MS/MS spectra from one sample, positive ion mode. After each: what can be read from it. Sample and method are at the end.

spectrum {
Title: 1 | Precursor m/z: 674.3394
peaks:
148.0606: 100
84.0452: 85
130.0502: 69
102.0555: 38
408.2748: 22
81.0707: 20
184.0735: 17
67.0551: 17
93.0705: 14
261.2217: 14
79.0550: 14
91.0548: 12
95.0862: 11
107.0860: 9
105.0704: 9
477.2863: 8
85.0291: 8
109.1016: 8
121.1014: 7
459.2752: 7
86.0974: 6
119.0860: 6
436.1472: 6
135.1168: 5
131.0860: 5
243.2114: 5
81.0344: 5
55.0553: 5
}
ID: Small ions: 148.0606 C5H10NO4+, 135.1168 C10H15+, 131.0860 C10H11+, 130.0502 C5H8NO3+, 121.1014 C9H13+, 119.0860 C9H11+, 109.1016 C8H13+, 107.0860 C8H11+, 105.0704 C8H9+, 102.0555 C4H8NO2+, 95.0862 C7H11+, 93.0705 C7H9+, 91.0548 C7H7+. Energy setting: 27.5.

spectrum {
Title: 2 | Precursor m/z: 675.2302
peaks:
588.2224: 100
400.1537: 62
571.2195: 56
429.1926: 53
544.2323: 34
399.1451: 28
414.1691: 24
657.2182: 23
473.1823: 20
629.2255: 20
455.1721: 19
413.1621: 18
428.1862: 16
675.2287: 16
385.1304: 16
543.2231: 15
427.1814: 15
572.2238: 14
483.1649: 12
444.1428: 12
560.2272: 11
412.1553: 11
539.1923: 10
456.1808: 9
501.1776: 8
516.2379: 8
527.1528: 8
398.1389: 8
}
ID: Precursor loses CH2O2 to 629.2255. Candidate ion formulas, none certain: C34H35N4O11+ (score 0.41, explains 95%). Energy setting: 27.5.

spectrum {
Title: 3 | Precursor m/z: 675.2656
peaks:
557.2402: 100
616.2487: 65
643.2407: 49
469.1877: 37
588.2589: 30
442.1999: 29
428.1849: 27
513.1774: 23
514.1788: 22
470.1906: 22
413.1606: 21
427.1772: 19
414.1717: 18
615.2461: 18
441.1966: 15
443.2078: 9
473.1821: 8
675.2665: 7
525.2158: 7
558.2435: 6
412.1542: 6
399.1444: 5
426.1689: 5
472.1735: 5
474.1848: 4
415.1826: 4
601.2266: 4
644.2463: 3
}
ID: Precursor loses CH4O to 643.2407, C2H4O2 to 615.2461. Energy setting: 27.5.

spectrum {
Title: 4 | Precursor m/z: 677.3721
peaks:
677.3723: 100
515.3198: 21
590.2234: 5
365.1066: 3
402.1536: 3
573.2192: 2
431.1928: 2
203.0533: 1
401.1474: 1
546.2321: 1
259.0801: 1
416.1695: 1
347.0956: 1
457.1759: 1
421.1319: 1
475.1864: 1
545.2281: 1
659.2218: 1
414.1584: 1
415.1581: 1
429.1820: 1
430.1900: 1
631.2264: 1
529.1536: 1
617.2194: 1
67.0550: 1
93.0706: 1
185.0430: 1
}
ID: Best ion formula, uncertain: C31H58NaO14+. Energy setting: 27.5.
Annotated peaks: 677.3723 = C31H58NaO14+ (precursor); 515.3198 = C25H48NaO9+; 421.1319 = C15H26NaO12+; 365.1066 = C12H22NaO11+; 347.0956 = C12H20NaO10+; 259.0801 = C9H16NaO7+; 203.0533 = C6H12NaO6+

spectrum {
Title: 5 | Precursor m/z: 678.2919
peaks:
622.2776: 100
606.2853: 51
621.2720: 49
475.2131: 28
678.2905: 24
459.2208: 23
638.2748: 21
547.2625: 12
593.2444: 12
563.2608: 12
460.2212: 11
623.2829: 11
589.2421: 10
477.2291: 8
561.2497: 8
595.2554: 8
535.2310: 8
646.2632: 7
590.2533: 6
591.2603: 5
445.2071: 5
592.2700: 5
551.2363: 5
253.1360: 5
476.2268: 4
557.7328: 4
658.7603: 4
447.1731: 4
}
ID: Precursor loses C8H13NO5 to 475.2131. Candidate ion formulas, none certain: C34H46N3NaO8P+ (score 0.41, explains 93%). Energy setting: 27.5.

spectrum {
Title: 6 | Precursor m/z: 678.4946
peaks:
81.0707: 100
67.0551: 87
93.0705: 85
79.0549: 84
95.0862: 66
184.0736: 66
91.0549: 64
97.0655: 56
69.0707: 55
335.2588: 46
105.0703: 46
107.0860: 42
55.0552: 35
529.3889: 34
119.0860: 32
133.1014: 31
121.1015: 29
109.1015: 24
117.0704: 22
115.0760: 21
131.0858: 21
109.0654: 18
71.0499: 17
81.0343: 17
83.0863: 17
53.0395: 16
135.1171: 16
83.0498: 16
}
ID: Small ions: 135.1171 C10H15+, 133.1014 C10H13+, 131.0858 C10H11+, 121.1015 C9H13+, 119.0860 C9H11+, 117.0704 C9H9+, 115.0760 C6H11O2+, 109.1015 C8H13+, 109.0654 C7H9O+, 107.0860 C8H11+, 105.0703 C8H9+, 97.0655 C6H9O+, 95.0862 C7H11+, 93.0705 C7H9+, 91.0549 C7H7+, 83.0498 C5H7O+. Possible markers: 91.0549 (benzyl or tropylium). Energy setting: 27.5.

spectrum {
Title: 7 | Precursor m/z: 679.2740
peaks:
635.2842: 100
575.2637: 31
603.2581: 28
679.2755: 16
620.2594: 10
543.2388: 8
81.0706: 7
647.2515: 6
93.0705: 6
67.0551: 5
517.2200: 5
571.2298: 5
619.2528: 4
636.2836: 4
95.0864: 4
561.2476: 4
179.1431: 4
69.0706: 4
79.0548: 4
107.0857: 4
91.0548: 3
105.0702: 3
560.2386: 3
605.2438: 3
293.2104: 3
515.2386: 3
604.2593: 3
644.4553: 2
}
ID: Best ion formula, uncertain: C36H40N4NaO8+. Energy setting: 27.5.
Possible structures for C36H40N4O8 [M+Na]+ (probability): Cc1c2[nH]c(c1CCC(=O)O)C=c1[nH]c(c(CCC(=O)O)c1C)=Cc1[nH]c(c(CCC(=O)O)c1C)C=c1[nH]c(c(CCC(=O)O)c1C)=C2, p=0.08; CCc1c(C)c2cc3[nH]c(cc4nc(c(CC(=O)OC)c5nc(cc1[nH]2)C(C)=C5C(=O)OC)C(CCC(=O)OC)C4C)c(C)c3C(=O)O, p=0.04; none of these, p=0.88
Annotated peaks: 679.2755 = C36H40N4NaO8+ (precursor); 635.2842 = C35H40N4NaO6+ loss of CO2; 619.2528 = C34H36N4NaO6+ loss of C2H4O2; 603.2581 = C34H36N4NaO5+ loss of C2H4O3; 517.2200 = C29H34NaO7+; 93.0705 = C7H9+; 81.0706 = C6H9+; 67.0551 = C5H7+

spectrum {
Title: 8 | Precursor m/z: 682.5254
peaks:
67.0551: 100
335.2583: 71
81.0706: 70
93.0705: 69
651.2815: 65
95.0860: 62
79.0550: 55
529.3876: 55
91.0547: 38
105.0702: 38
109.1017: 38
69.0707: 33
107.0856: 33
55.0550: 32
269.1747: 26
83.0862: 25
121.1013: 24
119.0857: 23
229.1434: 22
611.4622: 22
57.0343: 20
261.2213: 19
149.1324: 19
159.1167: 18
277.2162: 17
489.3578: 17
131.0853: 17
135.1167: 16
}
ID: Small ions: 159.1167 C12H15+, 149.1324 C11H17+, 135.1167 C10H15+, 121.1013 C9H13+, 119.0857 C9H11+, 109.1017 C8H13+, 107.0856 C8H11+, 105.0702 C8H9+, 95.0860 C7H11+, 93.0705 C7H9+, 91.0547 C7H7+, 83.0862 C6H11+. Possible markers: 91.0547 (benzyl or tropylium). Energy setting: 27.5.

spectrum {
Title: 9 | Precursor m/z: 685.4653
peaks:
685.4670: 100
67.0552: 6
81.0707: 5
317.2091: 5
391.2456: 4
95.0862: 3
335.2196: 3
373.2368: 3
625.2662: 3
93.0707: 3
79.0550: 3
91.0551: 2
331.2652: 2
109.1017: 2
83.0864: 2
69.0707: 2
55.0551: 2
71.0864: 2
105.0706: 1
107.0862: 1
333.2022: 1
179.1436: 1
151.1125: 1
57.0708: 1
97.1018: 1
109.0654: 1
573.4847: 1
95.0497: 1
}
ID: Ion C39H66NaO8+, likely [M+Na]+ of C39H66O8; structure open. Energy setting: 27.5.
Annotated peaks: 685.4670 = C39H66NaO8+ (precursor); 391.2456 = C21H36NaO5+; 373.2368 = C21H34NaO4+; 335.2196 = C18H32NaO4+; 317.2091 = C18H30NaO3+; 179.1436 = C12H19O+; 151.1125 = C10H15O+; 109.1017 = C8H13+; 109.0654 = C7H9O+; 107.0862 = C8H11+; 105.0706 = C8H9+; 97.1018 = C7H13+; 95.0862 = C7H11+; 95.0497 = C6H7O+; 93.0707 = C7H9+; 91.0551 = C7H7+; 83.0864 = C6H11+; 81.0707 = C6H9+; 79.0550 = C6H7+; 71.0864 = C5H11+; 69.0707 = C5H9+; 67.0552 = C5H7+; 57.0708 = C4H9+; 55.0551 = C4H7+

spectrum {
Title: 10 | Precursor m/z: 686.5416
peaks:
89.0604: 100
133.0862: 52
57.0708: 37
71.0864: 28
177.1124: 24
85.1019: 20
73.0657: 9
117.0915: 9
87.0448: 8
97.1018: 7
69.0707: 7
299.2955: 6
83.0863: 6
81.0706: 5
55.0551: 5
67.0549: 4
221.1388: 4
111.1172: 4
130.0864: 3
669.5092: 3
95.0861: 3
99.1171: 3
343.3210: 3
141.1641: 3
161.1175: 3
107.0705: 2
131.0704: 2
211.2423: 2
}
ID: [M+NH4]+ of C35H72O11; a weak lead is CCCCCCCCCCCCCCCOCCOCCOCCOCCOCCOCCOCCOCCOCCOCCO or something close to it. Likely class: Organooxygen compounds. Energy setting: 27.5.
Possible structures for C35H72O11 [M+NH4]+ (probability): CCCCCCCCCCCCCCCOCCOCCOCCOCCOCCOCCOCCOCCOCCOCCO, p=0.40; none of these, p=0.60
Annotated peaks: 299.2955 = C19H39O2+; 221.1388 = C10H21O5+; 177.1124 = C8H17O4+; 133.0862 = C6H13O3+; 117.0915 = C6H13O2+; 97.1018 = C7H13+; 89.0604 = C4H9O2+; 87.0448 = C4H7O2+; 85.1019 = C6H13+; 83.0863 = C6H11+; 81.0706 = C6H9+; 73.0657 = C4H9O+; 71.0864 = C5H11+; 69.0707 = C5H9+; 67.0549 = C5H7+; 57.0708 = C4H9+; 55.0551 = C4H7+

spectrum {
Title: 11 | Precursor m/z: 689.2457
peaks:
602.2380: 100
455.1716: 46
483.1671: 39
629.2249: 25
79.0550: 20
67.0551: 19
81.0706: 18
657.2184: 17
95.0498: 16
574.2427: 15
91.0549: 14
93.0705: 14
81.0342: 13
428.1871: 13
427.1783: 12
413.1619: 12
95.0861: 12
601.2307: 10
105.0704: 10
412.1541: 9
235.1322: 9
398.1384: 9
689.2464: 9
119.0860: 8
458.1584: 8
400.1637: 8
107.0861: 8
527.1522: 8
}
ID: Best ion formula, uncertain: C35H37N4O11+. Energy setting: 27.5.
Annotated peaks: 689.2464 = C35H37N4O11+ (precursor); 629.2249 = C33H33N4O9+ loss of C2H4O2; 602.2380 = C32H34N4O8+•; 601.2307 = C32H33N4O8+ loss of C3H4O3; 574.2427 = C31H34N4O7+•; 428.1871 = C27H26NO4+; 427.1783 = C25H23N4O3+; 413.1619 = C24H21N4O3+; 119.0860 = C9H11+; 107.0861 = C8H11+; 105.0704 = C8H9+; 95.0861 = C7H11+; 95.0498 = C6H7O+; 93.0705 = C7H9+; 91.0549 = C7H7+; 81.0706 = C6H9+; 81.0342 = C5H5O+; 79.0550 = C6H7+; 67.0551 = C5H7+

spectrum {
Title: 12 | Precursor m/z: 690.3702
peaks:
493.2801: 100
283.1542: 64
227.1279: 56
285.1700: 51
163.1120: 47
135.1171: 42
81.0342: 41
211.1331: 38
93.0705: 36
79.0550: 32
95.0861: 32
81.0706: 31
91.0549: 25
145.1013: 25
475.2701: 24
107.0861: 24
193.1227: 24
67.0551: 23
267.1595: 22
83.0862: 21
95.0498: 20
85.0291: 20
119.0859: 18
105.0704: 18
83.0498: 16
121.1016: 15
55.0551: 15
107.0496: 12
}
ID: A weak lead: MGDG 24:5;O4, C33H52O14, [M+NH4]+. Energy setting: 27.5.
Annotated peaks: 493.2801 = C27H41O8+; 285.1700 = C15H25O5+; 283.1542 = C15H23O5+; 267.1595 = C15H23O4+; 227.1279 = C12H19O4+; 211.1331 = C12H19O3+; 193.1227 = C12H17O2+; 163.1120 = C11H15O+; 145.1013 = C11H13+; 135.1171 = C10H15+; 121.1016 = C9H13+; 119.0859 = C9H11+; 107.0861 = C8H11+; 107.0496 = C7H7O+; 105.0704 = C8H9+; 95.0861 = C7H11+; 95.0498 = C6H7O+; 93.0705 = C7H9+; 91.0549 = C7H7+; 85.0291 = C4H5O2+; 83.0862 = C6H11+; 83.0498 = C5H7O+; 81.0706 = C6H9+; 81.0342 = C5H5O+; 79.0550 = C6H7+; 67.0551 = C5H7+; 55.0551 = C4H7+

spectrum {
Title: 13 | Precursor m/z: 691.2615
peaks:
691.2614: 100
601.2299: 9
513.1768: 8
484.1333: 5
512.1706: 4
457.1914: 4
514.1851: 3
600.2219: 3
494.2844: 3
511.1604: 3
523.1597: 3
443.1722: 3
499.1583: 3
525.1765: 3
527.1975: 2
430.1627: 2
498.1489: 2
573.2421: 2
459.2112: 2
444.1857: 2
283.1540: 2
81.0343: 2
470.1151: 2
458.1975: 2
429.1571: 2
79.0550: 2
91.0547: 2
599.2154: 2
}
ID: Small ions: 91.0547 C7H7+. Possible markers: 91.0547 (benzyl or tropylium). Energy setting: 27.5.

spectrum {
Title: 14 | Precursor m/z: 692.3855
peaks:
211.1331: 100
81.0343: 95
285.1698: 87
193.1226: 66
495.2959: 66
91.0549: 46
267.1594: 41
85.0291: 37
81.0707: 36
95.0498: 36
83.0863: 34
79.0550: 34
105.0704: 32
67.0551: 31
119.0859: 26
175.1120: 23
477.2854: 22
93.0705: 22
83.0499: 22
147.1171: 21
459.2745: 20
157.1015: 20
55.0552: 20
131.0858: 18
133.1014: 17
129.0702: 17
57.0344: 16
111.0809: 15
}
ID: A weak lead: MGDG 24:4;O4, C33H54O14, [M+NH4]+. Energy setting: 27.5.
Annotated peaks: 495.2959 = C27H43O8+; 285.1698 = C15H25O5+; 267.1594 = C15H23O4+; 211.1331 = C12H19O3+; 193.1226 = C12H17O2+; 175.1120 = C12H15O+; 157.1015 = C12H13+; 147.1171 = C11H15+; 133.1014 = C10H13+; 131.0858 = C10H11+; 129.0702 = C10H9+; 119.0859 = C9H11+; 111.0809 = C7H11O+; 105.0704 = C8H9+; 95.0498 = C6H7O+; 93.0705 = C7H9+; 91.0549 = C7H7+; 85.0291 = C4H5O2+; 83.0863 = C6H11+; 83.0499 = C5H7O+; 81.0707 = C6H9+; 81.0343 = C5H5O+; 79.0550 = C6H7+; 67.0551 = C5H7+; 57.0344 = C3H5O+; 55.0552 = C4H7+

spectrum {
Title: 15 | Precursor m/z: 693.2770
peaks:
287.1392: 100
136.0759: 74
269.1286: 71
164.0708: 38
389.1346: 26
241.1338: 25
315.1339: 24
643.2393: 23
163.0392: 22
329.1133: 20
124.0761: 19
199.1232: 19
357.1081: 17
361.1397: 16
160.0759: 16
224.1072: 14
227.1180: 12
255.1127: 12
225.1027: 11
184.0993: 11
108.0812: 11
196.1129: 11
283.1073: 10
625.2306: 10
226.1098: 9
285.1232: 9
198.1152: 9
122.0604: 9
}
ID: Ion C35H41N4O11+, likely [M+H]+ of C35H40N4O11; structure open. Energy setting: 27.5.
Annotated peaks: 625.2306 = C34H33N4O8+ loss of CH8O3; 389.1346 = C19H21N2O7+; 361.1397 = C18H21N2O6+; 357.1081 = C18H17N2O6+; 329.1133 = C17H17N2O5+; 315.1339 = C17H19N2O4+; 287.1392 = C16H19N2O3+; 285.1232 = C16H17N2O3+; 269.1286 = C16H17N2O2+; 255.1127 = C15H15N2O2+; 241.1338 = C15H17N2O+; 227.1180 = C14H15N2O+; 225.1027 = C14H13N2O+; 224.1072 = C15H14NO+; 199.1232 = C13H15N2+; 196.1129 = C14H14N+; 184.0993 = C12H12N2+•; 164.0708 = C9H10NO2+; 163.0392 = C9H7O3+; 160.0759 = C10H10NO+; 136.0759 = C8H10NO+; 124.0761 = C7H10NO+; 122.0604 = C7H8NO+; 108.0812 = C7H10N+

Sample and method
Study organism: Juncus setchuensis
Instrument: Q Exactive
Study: Reference metabolome of Juncus setchuensis, several tissues, redundant spectra removed
